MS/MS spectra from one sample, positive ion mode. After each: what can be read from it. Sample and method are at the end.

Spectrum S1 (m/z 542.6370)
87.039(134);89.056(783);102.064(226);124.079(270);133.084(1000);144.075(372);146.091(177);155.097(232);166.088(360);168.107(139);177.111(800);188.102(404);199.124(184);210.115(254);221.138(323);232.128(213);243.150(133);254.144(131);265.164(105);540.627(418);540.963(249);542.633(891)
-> Low-mass fragments fit 144.075 C5H10N3O2+. No formula scored well. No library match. It comes off at 3.1 min.

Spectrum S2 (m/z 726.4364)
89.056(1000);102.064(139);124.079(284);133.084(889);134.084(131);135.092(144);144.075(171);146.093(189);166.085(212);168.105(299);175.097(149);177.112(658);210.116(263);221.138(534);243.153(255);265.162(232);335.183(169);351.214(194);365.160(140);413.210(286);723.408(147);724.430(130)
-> Low-mass fragments fit 102.064 C3H8N3O+. No formula scored well. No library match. It comes off at 3.3 min.

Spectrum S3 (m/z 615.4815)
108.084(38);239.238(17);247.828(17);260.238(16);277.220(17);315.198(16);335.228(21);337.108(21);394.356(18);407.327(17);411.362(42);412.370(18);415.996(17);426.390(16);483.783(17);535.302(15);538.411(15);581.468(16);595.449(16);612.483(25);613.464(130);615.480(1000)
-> No formula scored well. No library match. It comes off at 6.2 min.

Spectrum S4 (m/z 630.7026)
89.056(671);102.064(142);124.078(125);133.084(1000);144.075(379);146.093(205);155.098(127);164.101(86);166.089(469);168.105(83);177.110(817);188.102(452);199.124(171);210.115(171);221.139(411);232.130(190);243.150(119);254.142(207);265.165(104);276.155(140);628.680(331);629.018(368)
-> Low-mass fragments fit 144.075 C5H10N3O2+. No formula scored well. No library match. It comes off at 3.2 min.

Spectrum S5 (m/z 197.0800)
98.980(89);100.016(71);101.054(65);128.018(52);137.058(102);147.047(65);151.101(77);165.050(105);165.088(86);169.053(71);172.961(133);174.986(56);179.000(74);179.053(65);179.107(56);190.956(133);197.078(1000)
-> Neutral losses: C2H4O2 to 137.058. Best ion formula, uncertain: C10H13O4+. Possibly formed in the source. It comes off at 0.7 min.

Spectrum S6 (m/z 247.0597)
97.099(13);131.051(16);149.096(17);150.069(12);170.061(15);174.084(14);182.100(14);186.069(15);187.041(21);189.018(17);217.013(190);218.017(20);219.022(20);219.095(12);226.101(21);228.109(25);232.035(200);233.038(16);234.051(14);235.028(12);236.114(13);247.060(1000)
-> Tentatively Isopimpinellin, COc1c2ccoc2c(OC)c2oc(=O)ccc12 or a related isomer (C13H10O5, [M+H]+). (p = 0.56). It comes off at 3.5 min.
Possible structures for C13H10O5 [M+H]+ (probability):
  Isopimpinellin, COc1c2ccoc2c(OC)c2oc(=O)ccc12 (36%)
  4,9-dimethoxyfuro[3,2-g]chromen-5-one, COc1c2occc2c(OC)c2c(=O)ccoc12 (17%)
  4,9-dimethoxyfuro[2,3-g]chromen-6-one, COc1c2ccc(=O)oc2c(OC)c2ccoc12 (9%)
  5,6-dimethoxyfuro[2,3-h]chromen-2-one, COc1c(OC)c2occc2c2oc(=O)ccc12 (8%)
  none of these (30%)

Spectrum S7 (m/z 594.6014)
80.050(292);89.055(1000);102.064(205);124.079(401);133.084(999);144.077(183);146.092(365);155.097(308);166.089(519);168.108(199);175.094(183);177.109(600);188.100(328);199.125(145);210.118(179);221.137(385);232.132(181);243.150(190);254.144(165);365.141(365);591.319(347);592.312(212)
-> Low-mass fragments fit 102.064 C3H8N3O+, 80.050 C5H6N+. No formula scored well. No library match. It comes off at 3.3 min.

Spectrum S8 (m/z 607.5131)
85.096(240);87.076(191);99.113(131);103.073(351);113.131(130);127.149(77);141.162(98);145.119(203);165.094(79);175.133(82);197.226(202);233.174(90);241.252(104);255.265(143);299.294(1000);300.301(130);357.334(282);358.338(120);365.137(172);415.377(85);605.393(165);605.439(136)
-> Low-mass fragments fit 141.162 C10H21+, 127.149 C9H19+, 113.131 C8H17+. No formula scored well. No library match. It comes off at 6.3 min.

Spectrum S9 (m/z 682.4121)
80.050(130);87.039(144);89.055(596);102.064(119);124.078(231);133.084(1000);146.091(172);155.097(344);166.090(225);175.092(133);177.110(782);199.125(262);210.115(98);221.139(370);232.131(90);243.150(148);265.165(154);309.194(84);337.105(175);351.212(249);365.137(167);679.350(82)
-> Low-mass fragments fit 102.064 C3H8N3O+, 80.050 C5H6N+. No formula scored well. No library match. It comes off at 3.2 min.

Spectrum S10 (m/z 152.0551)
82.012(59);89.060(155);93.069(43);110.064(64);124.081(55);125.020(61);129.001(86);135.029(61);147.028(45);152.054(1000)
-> Neutral losses: NH3 to 135.029. Best ion formula, uncertain: C4H10NO5+. Possibly formed in the source. It comes off at 0.4 min.

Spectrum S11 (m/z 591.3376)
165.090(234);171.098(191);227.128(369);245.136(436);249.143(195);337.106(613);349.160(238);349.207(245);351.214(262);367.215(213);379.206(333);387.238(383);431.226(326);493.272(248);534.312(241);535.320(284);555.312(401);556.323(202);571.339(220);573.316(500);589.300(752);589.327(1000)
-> Neutral losses: 2 H2O to 555.312. No formula scored well. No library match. It comes off at 3.6 min.

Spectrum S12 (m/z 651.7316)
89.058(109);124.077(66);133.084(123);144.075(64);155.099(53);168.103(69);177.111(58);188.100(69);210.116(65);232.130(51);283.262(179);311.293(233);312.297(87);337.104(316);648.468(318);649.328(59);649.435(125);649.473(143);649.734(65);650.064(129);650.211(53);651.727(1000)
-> Low-mass fragments fit 144.075 C5H10N3O2+, 124.077 C7H10NO+, 89.058 C4H9O2+. No formula scored well. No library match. It comes off at 5.1 min.

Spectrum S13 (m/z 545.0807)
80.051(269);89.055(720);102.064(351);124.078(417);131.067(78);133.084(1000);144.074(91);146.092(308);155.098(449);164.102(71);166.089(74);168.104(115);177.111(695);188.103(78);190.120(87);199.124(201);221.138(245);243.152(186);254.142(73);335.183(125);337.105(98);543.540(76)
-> Low-mass fragments fit 102.064 C3H8N3O+, 80.051 C5H6N+. No formula scored well. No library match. It comes off at 3.3 min.

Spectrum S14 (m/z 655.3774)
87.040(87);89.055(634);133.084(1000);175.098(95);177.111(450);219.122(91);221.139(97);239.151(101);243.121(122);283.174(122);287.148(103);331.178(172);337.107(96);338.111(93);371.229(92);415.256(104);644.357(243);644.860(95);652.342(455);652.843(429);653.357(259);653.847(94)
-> Best ion formula, uncertain: C40H51N2O6+. This spectrum alone may not be enough to confirm it. It comes off at 2.9 min.

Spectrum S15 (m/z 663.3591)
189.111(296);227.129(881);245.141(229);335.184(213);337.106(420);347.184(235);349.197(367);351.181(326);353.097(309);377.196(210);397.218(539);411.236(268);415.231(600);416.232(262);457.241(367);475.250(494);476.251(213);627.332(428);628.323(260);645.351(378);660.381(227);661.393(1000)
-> Neutral losses: H2O to 645.351, H2O + NH3 to 628.323, 2 H2O to 627.332. No formula scored well. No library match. It comes off at 3.7 min.

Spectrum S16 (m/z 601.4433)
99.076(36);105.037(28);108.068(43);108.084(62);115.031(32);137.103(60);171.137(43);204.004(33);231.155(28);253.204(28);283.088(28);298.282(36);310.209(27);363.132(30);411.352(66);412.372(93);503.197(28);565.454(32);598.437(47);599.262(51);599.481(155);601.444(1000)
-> Best ion formula, uncertain: C32H66KO7+. This ion alone may not settle the call. It comes off at 6.5 min.

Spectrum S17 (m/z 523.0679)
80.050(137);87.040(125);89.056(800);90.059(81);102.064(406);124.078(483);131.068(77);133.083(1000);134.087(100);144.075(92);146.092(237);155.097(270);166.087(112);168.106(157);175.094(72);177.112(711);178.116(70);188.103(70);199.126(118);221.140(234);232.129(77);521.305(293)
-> Low-mass fragments fit 102.064 C3H8N3O+, 80.050 C5H6N+. No formula scored well. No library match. It comes off at 3.2 min.

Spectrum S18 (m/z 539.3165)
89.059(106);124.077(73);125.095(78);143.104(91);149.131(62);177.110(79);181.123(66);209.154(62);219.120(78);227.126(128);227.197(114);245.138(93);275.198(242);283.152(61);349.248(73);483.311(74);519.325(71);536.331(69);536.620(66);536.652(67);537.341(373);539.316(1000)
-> Low-mass fragments fit 124.077 C7H10NO+, 89.059 C4H9O2+. No formula scored well. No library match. It comes off at 4.5 min.

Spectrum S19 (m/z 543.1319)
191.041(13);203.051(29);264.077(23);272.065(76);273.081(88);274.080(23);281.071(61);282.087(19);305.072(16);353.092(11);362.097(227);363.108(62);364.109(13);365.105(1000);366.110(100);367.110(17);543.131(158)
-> Tentative formulas, best first: C17H28N4O14P+, score 0.09. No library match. It comes off at 0.2 min.

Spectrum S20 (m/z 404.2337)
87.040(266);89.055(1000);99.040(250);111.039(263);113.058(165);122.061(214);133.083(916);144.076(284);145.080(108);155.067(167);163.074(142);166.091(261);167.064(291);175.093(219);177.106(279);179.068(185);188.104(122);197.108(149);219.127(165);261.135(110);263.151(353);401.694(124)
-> No formula scored well. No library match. It comes off at 2.8 min.

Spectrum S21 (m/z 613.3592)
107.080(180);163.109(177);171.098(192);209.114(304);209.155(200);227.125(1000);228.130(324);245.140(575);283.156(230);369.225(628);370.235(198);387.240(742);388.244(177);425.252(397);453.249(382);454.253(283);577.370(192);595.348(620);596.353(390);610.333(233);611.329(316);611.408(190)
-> Neutral losses: H2O to 595.348. Tentative formulas, best first: C39H47F2N2O2+, score 0.90. The first would be C39H46F2N2O2 as [M+H]+. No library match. It comes off at 4.1 min.

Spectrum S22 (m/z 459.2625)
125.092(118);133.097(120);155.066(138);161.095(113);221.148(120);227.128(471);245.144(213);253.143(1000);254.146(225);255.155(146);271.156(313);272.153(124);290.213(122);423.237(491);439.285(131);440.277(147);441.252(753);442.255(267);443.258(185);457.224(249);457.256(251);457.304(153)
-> Neutral losses: H2O to 441.252, 2 H2O to 423.237. Tentative formulas, best first: C21H39N4O5S+, score 0.10. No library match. It comes off at 3.7 min.

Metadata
Organism: Homo sapiens
Acquired on: maXis
Run details: material: skin; clinical group: healthy
Data set: DrugMetabolism
